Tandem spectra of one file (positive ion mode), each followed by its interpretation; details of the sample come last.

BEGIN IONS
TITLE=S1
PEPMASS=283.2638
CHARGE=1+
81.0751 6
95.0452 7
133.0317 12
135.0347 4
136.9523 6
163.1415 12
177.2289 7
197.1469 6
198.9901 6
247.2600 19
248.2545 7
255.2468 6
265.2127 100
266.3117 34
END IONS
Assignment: Best ion formula, uncertain: C18H35O2+. Much of the strong signal is not assigned to this ion. Observed at 648 s.

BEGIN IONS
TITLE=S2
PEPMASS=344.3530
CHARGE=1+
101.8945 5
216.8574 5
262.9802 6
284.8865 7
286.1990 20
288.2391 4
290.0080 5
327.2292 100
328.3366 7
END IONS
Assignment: Best ion formula, uncertain: C21H46NO2+. Much of the strong signal is not assigned to this ion. Observed at 675 s.

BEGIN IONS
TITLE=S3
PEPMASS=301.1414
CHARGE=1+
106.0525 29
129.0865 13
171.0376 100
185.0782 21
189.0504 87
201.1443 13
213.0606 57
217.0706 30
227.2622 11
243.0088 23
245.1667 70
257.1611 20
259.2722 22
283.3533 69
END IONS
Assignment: The ion is C16H22NaO4+. This scan alone may not settle the call. Much of the strong signal is not assigned to this ion. Observed at 696 s.

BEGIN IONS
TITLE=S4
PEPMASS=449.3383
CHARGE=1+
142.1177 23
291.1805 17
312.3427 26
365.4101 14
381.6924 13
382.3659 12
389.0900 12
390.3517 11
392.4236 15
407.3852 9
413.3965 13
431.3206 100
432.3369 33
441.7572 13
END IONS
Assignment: Best ion formula, uncertain: C26H45N2O4+. Much of the strong signal is not assigned to this ion. Observed at 693 s.

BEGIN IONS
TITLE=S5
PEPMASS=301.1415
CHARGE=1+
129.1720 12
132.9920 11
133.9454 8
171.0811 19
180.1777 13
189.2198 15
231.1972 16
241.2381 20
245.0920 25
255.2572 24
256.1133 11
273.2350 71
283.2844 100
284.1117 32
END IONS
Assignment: The ion is C16H22NaO4+. This scan alone may not settle the call. Observed at 685 s.

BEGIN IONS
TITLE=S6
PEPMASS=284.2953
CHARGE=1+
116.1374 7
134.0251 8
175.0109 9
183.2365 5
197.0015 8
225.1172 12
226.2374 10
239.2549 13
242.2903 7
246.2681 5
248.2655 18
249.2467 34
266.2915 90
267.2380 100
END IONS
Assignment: The ion is C18H38NO+. Much of the strong signal is not assigned to this ion. Observed at 679 s.

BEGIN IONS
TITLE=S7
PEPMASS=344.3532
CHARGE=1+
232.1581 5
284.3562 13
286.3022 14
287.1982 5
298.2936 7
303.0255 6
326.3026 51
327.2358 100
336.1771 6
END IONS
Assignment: Best ion formula, uncertain: C21H46NO2+. Observed at 619 s.

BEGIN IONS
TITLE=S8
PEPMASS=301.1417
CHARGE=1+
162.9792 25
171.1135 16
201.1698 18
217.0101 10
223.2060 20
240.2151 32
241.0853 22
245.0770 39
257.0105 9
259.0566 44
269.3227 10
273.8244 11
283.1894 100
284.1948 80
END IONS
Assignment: The ion is C16H22NaO4+. This ion alone may not settle the call. Observed at 631 s.

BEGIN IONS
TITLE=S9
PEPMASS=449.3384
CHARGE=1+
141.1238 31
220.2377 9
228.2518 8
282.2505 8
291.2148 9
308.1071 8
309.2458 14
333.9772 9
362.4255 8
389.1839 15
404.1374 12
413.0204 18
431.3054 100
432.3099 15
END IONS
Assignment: Best ion formula, uncertain: C26H45N2O4+. Observed at 682 s.

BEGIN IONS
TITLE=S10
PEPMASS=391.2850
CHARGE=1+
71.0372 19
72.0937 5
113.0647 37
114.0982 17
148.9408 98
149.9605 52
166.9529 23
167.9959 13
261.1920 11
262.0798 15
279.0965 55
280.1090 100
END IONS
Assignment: Best ion formula, uncertain: C24H39O4+. This scan alone may not settle the call. Much of the strong signal is not assigned to this ion. Observed at 692 s.

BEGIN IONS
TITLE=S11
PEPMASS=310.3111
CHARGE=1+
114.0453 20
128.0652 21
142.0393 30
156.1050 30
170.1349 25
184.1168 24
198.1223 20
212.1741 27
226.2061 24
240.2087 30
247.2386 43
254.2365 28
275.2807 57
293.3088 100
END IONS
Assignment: Best ion formula, uncertain: C20H40NO+. Much of the strong signal is not assigned to this ion. Observed at 687 s.

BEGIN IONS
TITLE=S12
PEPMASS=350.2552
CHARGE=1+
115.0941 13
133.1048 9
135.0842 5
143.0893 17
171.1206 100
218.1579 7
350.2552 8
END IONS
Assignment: Candidate ion formulas, none certain: C18H40NOS2+ (83% of fragment height). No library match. Observed at 620 s.

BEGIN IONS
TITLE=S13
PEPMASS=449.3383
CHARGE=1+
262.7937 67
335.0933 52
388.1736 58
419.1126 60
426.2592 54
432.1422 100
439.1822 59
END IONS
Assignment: Best ion formula, uncertain: C26H45N2O4+. This scan alone may not settle the call. Observed at 668 s.

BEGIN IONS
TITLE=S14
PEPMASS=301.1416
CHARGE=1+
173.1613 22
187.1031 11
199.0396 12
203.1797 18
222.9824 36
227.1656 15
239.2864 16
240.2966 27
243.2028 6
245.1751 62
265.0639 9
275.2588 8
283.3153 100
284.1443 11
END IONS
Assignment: The ion is C16H22NaO4+. This scan alone may not settle the call. Much of the strong signal is not assigned to this ion. Observed at 659 s.

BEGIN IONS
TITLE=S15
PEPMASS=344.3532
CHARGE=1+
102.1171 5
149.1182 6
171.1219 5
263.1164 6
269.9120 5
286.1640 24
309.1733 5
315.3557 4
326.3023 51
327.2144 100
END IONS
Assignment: Best ion formula, uncertain: C21H46NO2+. This scan alone may not settle the call. Observed at 649 s.

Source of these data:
Species: Homo sapiens
Mass spectrometer: LTQ Orbitrap Velos
Sample metadata: strain: Huh7 cell line; material: cultured cells (lipid extract); dose: 5 uM; method: positive ion mode lipidomics, LC-MS/MS; time: 72 h
Dataset: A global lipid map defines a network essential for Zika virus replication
Keywords: lipidomics, Zika virus
